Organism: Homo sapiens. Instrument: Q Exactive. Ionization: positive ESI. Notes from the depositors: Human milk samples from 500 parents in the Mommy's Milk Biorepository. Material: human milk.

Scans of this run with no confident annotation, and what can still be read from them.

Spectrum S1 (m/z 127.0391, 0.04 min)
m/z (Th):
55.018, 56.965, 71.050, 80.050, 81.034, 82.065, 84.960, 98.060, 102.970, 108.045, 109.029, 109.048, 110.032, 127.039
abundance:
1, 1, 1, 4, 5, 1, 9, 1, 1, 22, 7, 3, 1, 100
Ion formula C6H7O3+; adduct and structure open.

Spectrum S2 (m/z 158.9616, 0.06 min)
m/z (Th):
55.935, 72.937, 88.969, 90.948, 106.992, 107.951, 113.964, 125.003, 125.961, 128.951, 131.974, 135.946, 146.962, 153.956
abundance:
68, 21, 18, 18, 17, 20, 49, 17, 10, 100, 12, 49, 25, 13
Likely inorganic or metal-containing ion.

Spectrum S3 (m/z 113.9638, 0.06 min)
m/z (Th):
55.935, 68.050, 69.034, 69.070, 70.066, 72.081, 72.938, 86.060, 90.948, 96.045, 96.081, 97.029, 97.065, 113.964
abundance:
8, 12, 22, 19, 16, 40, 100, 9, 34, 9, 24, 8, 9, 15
Probably not a sample metabolite as such: iron adduct ion, FeC2H4NO+. This scan alone may not settle the call.

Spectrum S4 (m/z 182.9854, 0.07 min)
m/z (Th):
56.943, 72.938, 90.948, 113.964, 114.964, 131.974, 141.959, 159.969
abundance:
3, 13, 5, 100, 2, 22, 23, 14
Likely inorganic or metal-containing ion.

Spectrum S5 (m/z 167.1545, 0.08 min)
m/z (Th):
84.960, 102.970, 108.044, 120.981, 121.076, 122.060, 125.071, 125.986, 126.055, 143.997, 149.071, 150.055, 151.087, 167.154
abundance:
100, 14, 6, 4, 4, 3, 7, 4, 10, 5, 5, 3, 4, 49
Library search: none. Formula: undetermined.

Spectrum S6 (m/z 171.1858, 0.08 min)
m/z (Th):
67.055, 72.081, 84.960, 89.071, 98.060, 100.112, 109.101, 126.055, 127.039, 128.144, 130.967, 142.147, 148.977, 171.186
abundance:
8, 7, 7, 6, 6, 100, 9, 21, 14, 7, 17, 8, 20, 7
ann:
C5H7+, C4H10N+ (loss of C6H13N), -, -, -, C6H14N+ (loss of C4H9N), -, -, -, C8H18N+ (loss of C2H5N), -, -, -, precursor
Likely formula C10H22N2 ([M+H]+, ion C10H23N2+). This scan alone may not settle the call.

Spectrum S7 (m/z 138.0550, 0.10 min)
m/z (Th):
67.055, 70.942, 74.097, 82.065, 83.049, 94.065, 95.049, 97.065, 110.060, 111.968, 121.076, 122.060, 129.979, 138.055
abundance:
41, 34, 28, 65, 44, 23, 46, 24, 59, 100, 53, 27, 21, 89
Ion formula C7H8NO2+; adduct and structure open.

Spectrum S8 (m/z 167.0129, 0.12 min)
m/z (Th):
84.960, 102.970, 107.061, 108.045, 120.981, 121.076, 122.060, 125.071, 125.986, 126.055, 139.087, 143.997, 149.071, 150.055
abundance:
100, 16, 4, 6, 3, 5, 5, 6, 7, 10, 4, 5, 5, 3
Probably not a sample metabolite as such: calcium adduct ion, CaC5H7N2O2+.

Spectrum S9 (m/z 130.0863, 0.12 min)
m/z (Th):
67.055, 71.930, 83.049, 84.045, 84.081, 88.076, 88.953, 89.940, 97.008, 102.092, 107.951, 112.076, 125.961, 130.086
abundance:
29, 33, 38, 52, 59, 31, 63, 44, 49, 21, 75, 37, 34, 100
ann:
C5H7+ (loss of CH5NO2), -, C5H7O+ (loss of CH5NO), C4H6NO+ (loss of C2H6O), C5H10N+ (loss of CH2O2), C4H10NO+ (loss of C2H2O), -, -, -, C5H12NO+ (loss of CO), -, C6H10NO+ (loss of H2O), -, precursor
Likely formula C6H11NO2 ([M+H]+, ion C6H12NO2+).

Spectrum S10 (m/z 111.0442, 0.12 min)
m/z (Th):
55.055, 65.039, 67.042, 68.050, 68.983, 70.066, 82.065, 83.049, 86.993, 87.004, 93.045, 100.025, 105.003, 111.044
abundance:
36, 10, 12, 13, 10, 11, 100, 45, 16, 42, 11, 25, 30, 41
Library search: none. Formula: undetermined. Neutral losses: CO to 83.049. Small ions: 83.049 C5H7O+, 65.039 C5H5+.

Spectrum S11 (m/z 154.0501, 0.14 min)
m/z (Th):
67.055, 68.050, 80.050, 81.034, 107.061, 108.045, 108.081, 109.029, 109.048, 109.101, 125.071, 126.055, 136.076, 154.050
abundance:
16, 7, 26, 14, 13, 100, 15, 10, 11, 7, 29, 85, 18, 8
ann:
C5H7+ (loss of C2HNO3), C4H6N+ (loss of C3H2O3), C5H6N+ (loss of C2H2O3), C5H5O+ (loss of C2H3NO2), -, C6H6NO+ (loss of CH2O2), -, C6H5O2+ (loss of CH3NO), -, -, -, C6H8NO2+ (loss of CO), -, precursor
Likely formula C7H7NO3 ([M+H]+, ion C7H8NO3+).

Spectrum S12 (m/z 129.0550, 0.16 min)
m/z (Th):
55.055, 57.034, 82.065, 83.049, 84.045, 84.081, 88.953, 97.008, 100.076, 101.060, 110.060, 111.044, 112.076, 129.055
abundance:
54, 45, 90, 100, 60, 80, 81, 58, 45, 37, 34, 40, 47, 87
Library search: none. Formula: undetermined. Neutral losses: H2O to 111.044, CO to 101.060, CH2O2 to 83.049, C2H2O3 to 55.055. Small ions: 111.044 C6H7O2+, 101.060 C5H9O2+, 84.045 C4H6NO+, 83.049 C5H7O+, 57.034 C3H5O+. Commonly read as 84.045 (glutamate or glutamine fragment), though other structures fit.

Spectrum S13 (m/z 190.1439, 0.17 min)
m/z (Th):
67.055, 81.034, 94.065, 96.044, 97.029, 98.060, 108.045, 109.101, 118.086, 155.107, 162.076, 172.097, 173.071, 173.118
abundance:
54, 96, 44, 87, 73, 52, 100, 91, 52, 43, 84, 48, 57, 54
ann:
C5H7+, C5H5O+, -, -, C5H5O2+ (loss of C4H15NO), -, -, C8H13+ (loss of CH7NO3), -, C9H15O2+ (loss of H2O + NH3), -, -, -, C9H17O3+ (loss of NH3)
Ion formula C9H20NO3+; adduct and structure open.

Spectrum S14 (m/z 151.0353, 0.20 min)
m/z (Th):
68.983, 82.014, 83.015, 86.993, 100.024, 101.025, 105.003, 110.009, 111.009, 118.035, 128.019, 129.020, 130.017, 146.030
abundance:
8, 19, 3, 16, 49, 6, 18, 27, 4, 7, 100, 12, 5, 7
Probably not a sample metabolite as such: magnesium adduct ion, MgC5H7N2O2+.

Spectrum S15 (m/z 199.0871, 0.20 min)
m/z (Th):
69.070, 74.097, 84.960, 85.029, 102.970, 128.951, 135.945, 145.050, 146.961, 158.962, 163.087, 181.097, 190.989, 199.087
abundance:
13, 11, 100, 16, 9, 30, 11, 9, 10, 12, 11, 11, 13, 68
Best ion formula, uncertain: C12H11N2O+. This scan alone may not settle the call. Some main peaks are unassigned, so the spectrum may be mixed.
